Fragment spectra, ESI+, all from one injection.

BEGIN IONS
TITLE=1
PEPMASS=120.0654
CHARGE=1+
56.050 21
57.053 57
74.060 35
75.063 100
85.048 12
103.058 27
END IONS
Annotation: Ion C4H10NO3+, likely [M+H]+ of C4H9NO3; structure open. Some main peaks are unassigned, so the spectrum may be mixed. Eluted at 593 s. Energy setting: 40.

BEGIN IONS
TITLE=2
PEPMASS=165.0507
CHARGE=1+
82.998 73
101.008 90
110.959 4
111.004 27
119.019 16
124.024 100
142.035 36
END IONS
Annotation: Reads as magnesium adduct ion (MgC6H9N2O2+). Eluted at 597 s. Energy setting: 40.

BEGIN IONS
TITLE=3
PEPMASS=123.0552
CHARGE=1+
78.034 1 C5H4N+ (loss of CH3NO)
80.049 10 C5H6N+ (loss of HNCO)
96.045 2 C5H6NO+ (loss of HCN)
106.029 2 C6H4NO+ (loss of NH3)
123.055 100 C6H7N2O+ (precursor)
END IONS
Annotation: [M+H]+ of C6H6N2O; best candidate, uncertain: Nicotinamide, NC(=O)c1cccnc1. Class: Pyridines and derivatives. Eluted at 618 s. Energy setting: 40.
Structure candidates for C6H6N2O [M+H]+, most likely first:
61% Nicotinamide, NC(=O)c1cccnc1
39% something else

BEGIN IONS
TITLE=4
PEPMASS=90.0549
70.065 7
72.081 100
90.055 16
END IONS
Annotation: Ion formula C3H8NO2+; adduct and structure open. Some main peaks are unassigned, so the spectrum may be mixed. Eluted at 587 s. Energy setting: 40.

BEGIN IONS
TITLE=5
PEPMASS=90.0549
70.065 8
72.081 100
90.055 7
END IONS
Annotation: Ion formula C3H8NO2+; adduct and structure open. Some main peaks are unassigned, so the spectrum may be mixed. Eluted at 623 s. Energy setting: 40.

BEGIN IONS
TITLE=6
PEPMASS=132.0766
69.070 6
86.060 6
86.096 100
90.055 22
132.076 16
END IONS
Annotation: Ion formula C4H10N3O2+; adduct and structure open. Some main peaks are unassigned, so the spectrum may be mixed. The spectrum may be mixed. Eluted at 603 s. Energy setting: 40.

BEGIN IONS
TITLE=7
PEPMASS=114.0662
60.951 1
62.024 2
72.045 1 C3H6NO+ (loss of CH2N2)
86.071 19 C3H8N3+ (loss of CO)
114.066 100 C4H8N3O+ (precursor)
END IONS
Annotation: Ion C4H8N3O+, likely [M+H]+ of C4H7N3O; structure open. Eluted at 595 s. Energy setting: 40.
Structure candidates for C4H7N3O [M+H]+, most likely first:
22% Creatinine, Cn1cc(O)nc1N
78% something else

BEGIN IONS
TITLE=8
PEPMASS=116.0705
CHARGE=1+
70.065 100 C4H8N+ (loss of CH2O2)
116.071 27 C5H10NO2+ (precursor)
END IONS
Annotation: Ion C5H10NO2+, likely [M+H]+ of C5H9NO2; structure open. A better scan would help confirm this. Eluted at 567 s. Energy setting: 40.

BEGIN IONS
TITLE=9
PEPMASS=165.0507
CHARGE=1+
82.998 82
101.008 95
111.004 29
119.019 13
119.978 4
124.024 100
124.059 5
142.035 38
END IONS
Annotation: Reads as magnesium adduct ion (MgC6H9N2O2+). Eluted at 570 s. Energy setting: 40.

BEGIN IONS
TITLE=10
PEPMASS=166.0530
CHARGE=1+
56.050 26 C3H6N+
74.024 100 C2H4NO2+ (loss of C3H8OS)
74.060 4 C3H8NO+ (loss of C2H4O2S)
75.026 14
83.999 4
102.009 6
102.055 21 C4H8NO2+ (loss of CH4OS)
120.081 45
125.025 5
149.027 12 C5H9O3S+ (loss of NH3)
END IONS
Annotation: Likely Methionine sulfoxide, C[S+]([O-])CCC(N)C(=O)O (C5H11NO3S, [M+H]+). Class: Carboxylic acids and derivatives. Eluted at 608 s. Energy setting: 40.
Structure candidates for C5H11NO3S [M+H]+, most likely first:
86% Methionine sulfoxide, C[S+]([O-])CCC(N)C(=O)O
14% something else

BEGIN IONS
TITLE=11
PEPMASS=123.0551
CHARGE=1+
57.053 1
57.069 1
61.963 1
78.034 1 C5H4N+ (loss of CH3NO)
80.049 10 C5H6N+ (loss of HNCO)
96.044 1 C5H6NO+ (loss of HCN)
105.074 1
106.029 1 C6H4NO+ (loss of NH3)
123.055 100 C6H7N2O+ (precursor)
END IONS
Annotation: Likely Nicotinamide, NC(=O)c1cccnc1 (C6H6N2O, [M+H]+). Class: Pyridines and derivatives. Eluted at 592 s. Energy setting: 40.
Structure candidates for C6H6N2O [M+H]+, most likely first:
90% Nicotinamide, NC(=O)c1cccnc1
10% something else

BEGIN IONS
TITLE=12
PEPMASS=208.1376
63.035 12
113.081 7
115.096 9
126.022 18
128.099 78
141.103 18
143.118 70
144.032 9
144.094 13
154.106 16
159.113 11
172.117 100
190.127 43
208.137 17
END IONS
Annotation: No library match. Formula: undetermined. Mass differences fit H2O to 190.127, 2 H2O to 172.117, 3 H2O to 154.106. Eluted at 610 s. Energy setting: 40.

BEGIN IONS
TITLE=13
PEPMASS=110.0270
62.960 4
69.973 4
92.016 100 C2H6NOS+ (loss of H2O)
110.027 79 C2H8NO2S+ (precursor)
END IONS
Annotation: [M+H]+ of C2H7NO2S; best candidate, uncertain: Hypotaurine, NCCS(=O)O. Eluted at 598 s. Energy setting: 40.
Structure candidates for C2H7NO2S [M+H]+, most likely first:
63% Hypotaurine, NCCS(=O)O
7% C=S(=O)(O)NC
3% CC=S(N)(=O)O
27% something else

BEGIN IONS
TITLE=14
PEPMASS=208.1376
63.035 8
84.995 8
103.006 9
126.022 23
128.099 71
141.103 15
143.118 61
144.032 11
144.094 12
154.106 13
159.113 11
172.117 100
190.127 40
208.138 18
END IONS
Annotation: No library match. Formula: undetermined. Mass differences fit H2O to 190.127, 2 H2O to 172.117, 3 H2O to 154.106. Eluted at 582 s. Energy setting: 40.

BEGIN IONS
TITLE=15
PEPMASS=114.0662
62.024 2
72.045 2 C3H6NO+ (loss of CH2N2)
85.941 1
86.071 16 C3H8N3+ (loss of CO)
114.066 100 C4H8N3O+ (precursor)
END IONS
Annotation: Ion C4H8N3O+, likely [M+H]+ of C4H7N3O; structure open. Eluted at 621 s. Energy setting: 40.
Structure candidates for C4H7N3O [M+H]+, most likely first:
27% Creatinine, Cn1cc(O)nc1N
73% something else

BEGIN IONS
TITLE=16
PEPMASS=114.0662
72.044 1 C3H6NO+ (loss of CH2N2)
86.071 16 C3H8N3+ (loss of CO)
114.066 100 C4H8N3O+ (precursor)
END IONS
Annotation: Likely Creatinine, CN1CC(=O)NC1=N or a close isomer (C4H7N3O, [M+H]+). Eluted at 572 s. Energy setting: 40.
Structure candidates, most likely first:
36% Creatinine, CN1CC(=O)NC1=N as [M+H]+
5% Creatine, CN(CC(=O)O)C(=N)N as [M+H-H2O]+
59% something else

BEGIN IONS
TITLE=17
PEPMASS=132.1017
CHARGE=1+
69.070 7 C5H9+ (loss of CH5NO2)
86.060 6 C4H8NO+ (loss of C2H6O)
86.096 100 C5H12N+ (loss of CH2O2)
90.055 23 C3H8NO2+ (loss of C3H6)
END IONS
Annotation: [M+H]+ of C6H13NO2; a weak lead is Leucine, CC(C)CC(N)C(=O)O or something close to it. Class: Carboxylic acids and derivatives. Eluted at 582 s. Energy setting: 40.
Structure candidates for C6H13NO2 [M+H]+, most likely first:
55% Leucine, CC(C)CC(N)C(=O)O
6% Isoleucine, CCC(C)C(N)C(=O)O
39% something else

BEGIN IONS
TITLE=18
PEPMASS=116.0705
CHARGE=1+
55.055 9 C4H7+ (loss of CH3NO2)
72.081 100 C4H10N+ (loss of CO2)
77.070 5
END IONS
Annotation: Ion C5H10NO2+, likely [M+H]+ of C5H9NO2; structure open. Eluted at 577 s. Energy setting: 40.

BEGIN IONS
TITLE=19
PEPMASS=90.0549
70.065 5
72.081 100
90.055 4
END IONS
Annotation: Ion formula C3H8NO2+; adduct and structure open. Some main peaks are unassigned, so the spectrum may be mixed. Eluted at 611 s. Energy setting: 40.

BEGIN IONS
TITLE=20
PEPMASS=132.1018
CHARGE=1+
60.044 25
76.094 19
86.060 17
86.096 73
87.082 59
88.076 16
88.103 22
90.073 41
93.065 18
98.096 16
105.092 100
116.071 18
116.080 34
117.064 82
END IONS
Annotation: Ion C6H14NO2+, likely [M+H]+ of C6H13NO2; structure open. Eluted at 567 s. Energy setting: 40.

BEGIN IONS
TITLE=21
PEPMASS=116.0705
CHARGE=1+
55.054 8 C4H7+ (loss of CH3NO2)
72.081 100 C4H10N+ (loss of CO2)
77.070 4
END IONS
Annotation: Ion C5H10NO2+, likely [M+H]+ of C5H9NO2; structure open. Eluted at 588 s. Energy setting: 40.

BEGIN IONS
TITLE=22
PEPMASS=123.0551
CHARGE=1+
78.034 2 C5H4N+ (loss of CH3NO)
80.049 11 C5H6N+ (loss of HNCO)
96.044 1 C5H6NO+ (loss of HCN)
106.029 1 C6H4NO+ (loss of NH3)
123.055 100 C6H7N2O+ (precursor)
END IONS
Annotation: [M+H]+ of C6H6N2O; best candidate, uncertain: Nicotinamide, NC(=O)c1cccnc1. Class: Pyridines and derivatives. Eluted at 569 s. Energy setting: 40.
Structure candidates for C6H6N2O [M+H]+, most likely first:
61% Nicotinamide, NC(=O)c1cccnc1
39% something else

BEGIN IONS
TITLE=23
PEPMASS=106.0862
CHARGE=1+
70.065 77 C4H8N+ (loss of 2 H2O)
88.076 100 C4H10NO+ (loss of H2O)
106.086 69 C4H12NO2+ (precursor)
END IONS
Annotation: [M+H]+ of C4H11NO2; best candidate, uncertain: Diethanolamine, OCCNCCO. Class: Organonitrogen compounds. Eluted at 601 s. Energy setting: 40.
Structure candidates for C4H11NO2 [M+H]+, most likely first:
69% Diethanolamine, OCCNCCO
31% something else

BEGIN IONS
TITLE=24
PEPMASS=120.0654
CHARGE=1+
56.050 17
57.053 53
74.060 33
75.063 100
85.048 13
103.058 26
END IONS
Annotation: Ion C4H10NO3+, likely [M+H]+ of C4H9NO3; structure open. Some main peaks are unassigned, so the spectrum may be mixed. Eluted at 606 s. Energy setting: 40.

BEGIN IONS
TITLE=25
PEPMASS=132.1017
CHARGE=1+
69.070 5 C5H9+ (loss of CH5NO2)
86.096 100 C5H12N+ (loss of CH2O2)
90.055 22 C3H8NO2+ (loss of C3H6)
END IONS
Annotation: [M+H]+ of C6H13NO2; a weak lead is Leucine, CC(C)CC(N)C(=O)O or something close to it. Class: Carboxylic acids and derivatives. Eluted at 605 s. Energy setting: 40.
Structure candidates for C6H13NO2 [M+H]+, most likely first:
55% Leucine, CC(C)CC(N)C(=O)O
6% Isoleucine, CCC(C)C(N)C(=O)O
39% something else

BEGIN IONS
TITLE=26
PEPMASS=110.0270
65.884 4
92.016 100 C2H6NOS+ (loss of H2O)
110.027 74 C2H8NO2S+ (precursor)
END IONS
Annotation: [M+H]+ of C2H7NO2S; best candidate, uncertain: Hypotaurine, NCCS(=O)O. Eluted at 574 s. Energy setting: 40.
Structure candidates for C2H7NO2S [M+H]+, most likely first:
56% Hypotaurine, NCCS(=O)O
7% C=S(=O)(O)NC
6% C=S(=O)(O)CN
31% something else

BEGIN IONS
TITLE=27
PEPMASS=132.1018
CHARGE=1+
69.070 7 C5H9+ (loss of CH5NO2)
86.096 100 C5H12N+ (loss of CH2O2)
END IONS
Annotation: [M+H]+ of C6H13NO2; a weak lead is Isoleucine, CCC(C)C(N)C(=O)O or something close to it. Class: Carboxylic acids and derivatives. Eluted at 570 s. Energy setting: 40.
Structure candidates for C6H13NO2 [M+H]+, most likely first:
53% Isoleucine, CCC(C)C(N)C(=O)O
9% Leucine, CC(C)CC(N)C(=O)O
3% Norleucine, CCCCC(N)C(=O)O
35% something else

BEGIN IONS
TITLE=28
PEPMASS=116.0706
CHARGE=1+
55.055 10 C4H7+ (loss of CH3NO2)
72.081 100 C4H10N+ (loss of CO2)
77.070 5
END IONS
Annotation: Ion C5H10NO2+, likely [M+H]+ of C5H9NO2; structure open. Eluted at 600 s. Energy setting: 40.

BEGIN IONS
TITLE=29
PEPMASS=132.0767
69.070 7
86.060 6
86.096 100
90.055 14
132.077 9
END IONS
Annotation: Ion formula C4H10N3O2+; adduct and structure open. Some main peaks are unassigned, so the spectrum may be mixed. The spectrum may be mixed. Eluted at 579 s. Energy setting: 40.

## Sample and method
Organism or sample type: Mus musculus
Mass spectrometer: Thermo Q Exactive Orbitrap
Run details: strain: Rx-GFP knock-in EB5 embryonic stem cell line; material: embryonic stem cell derived eye organoids; extract: 80% methanol; treatment: none (no isotopic labeling); genotype: wild type; chromatography: HILIC; XBridge BEH Amide (100 x 3.0mm, 3.5um)
Data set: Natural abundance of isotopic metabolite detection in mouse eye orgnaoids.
